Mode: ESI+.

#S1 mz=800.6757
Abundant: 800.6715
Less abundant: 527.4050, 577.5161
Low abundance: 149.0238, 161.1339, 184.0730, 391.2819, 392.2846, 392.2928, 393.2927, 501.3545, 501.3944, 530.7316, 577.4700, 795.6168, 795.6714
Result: Ion formula probably C48H91NNaO6+. This ion alone may not settle the call. Observed at 582 s.
Peak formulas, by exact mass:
800.6715 C48H91NNaO6+ (precursor)
527.4050 C32H56NaO4+
501.3944 C30H54NaO4+
391.2819 C22H40NaO4+

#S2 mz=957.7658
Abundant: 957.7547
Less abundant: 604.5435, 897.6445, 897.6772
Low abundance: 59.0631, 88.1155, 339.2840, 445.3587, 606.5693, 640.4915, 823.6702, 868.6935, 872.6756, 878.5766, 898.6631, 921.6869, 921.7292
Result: Ion formula probably C61H101N2O6+. This ion alone may not settle the call. Observed at 583 s.

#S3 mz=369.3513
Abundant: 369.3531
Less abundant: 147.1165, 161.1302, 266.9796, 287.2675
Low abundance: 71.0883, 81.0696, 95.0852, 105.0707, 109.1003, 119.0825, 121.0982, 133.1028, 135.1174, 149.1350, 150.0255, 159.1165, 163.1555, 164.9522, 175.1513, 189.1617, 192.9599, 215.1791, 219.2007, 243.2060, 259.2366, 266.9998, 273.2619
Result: Composition C27H45+; not identified further. Observed at 584 s.

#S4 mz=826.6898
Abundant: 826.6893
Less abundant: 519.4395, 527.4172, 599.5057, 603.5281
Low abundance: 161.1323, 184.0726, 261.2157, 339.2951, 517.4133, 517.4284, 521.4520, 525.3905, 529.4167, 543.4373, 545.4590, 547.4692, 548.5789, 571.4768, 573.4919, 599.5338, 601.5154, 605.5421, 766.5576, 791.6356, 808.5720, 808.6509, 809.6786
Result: Ion formula probably C52H92NO6+. Observed at 585 s.

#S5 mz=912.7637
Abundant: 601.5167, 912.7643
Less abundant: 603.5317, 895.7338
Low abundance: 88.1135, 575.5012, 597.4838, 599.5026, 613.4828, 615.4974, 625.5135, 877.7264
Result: Ion formula probably C57H102NO7+. Observed at 592 s.
Peak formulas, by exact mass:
912.7643 C57H102NO7+ (precursor)
895.7338 C57H99O7+ (loss of NH3)
613.4828 C39H65O5+
603.5317 C39H71O4+
601.5167 C39H69O4+
599.5026 C39H67O4+

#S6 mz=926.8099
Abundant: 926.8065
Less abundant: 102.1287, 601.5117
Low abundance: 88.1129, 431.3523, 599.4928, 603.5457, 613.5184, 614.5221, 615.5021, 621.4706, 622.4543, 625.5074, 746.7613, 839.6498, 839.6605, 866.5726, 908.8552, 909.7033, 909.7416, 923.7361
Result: Composition C59H108NO6+; not identified further. Likely class: Glycerolipids. A better scan would help confirm this. Observed at 593 s.
Peak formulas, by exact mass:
615.5021 C39H67O5+
613.5184 C40H69O4+
599.4928 C38H65NO4+•
431.3523 C28H47O3+

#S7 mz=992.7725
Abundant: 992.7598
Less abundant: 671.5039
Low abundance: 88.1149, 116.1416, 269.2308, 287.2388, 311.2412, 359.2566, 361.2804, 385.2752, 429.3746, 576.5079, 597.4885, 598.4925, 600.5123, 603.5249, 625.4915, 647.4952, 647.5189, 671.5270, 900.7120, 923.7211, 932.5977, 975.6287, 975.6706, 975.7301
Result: Ion formula probably C65H102NO6+. Likely class: Glycerolipids. Observed at 593 s.
Peak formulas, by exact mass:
992.7598 C65H102NO6+ (precursor)
923.7211 C64H93NO3+•
900.7120 C58H94NO6+ (loss of C7H8)
671.5270 C42H71O6+
671.5039 C45H67O4+
647.5189 C47H67O+
647.4952 C42H65NO4+•
603.5249 C38H69NO4+•
600.5123 C42H66NO+
597.4885 C39H65O4+
576.5079 C37H68O4+•
359.2566 C23H35O3+

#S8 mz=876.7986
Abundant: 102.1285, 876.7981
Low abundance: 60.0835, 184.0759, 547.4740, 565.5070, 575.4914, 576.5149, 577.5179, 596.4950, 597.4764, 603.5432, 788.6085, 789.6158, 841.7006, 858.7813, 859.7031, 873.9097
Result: Ion formula probably C55H106NO6+. Observed at 595 s.
Peak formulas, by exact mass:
876.7981 C55H106NO6+ (precursor)
577.5179 C37H69O4+

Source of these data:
Organism or sample type: Homo sapiens
Clinical group: metabolic syndrome
Time: visit 4
Material: plasma
Title: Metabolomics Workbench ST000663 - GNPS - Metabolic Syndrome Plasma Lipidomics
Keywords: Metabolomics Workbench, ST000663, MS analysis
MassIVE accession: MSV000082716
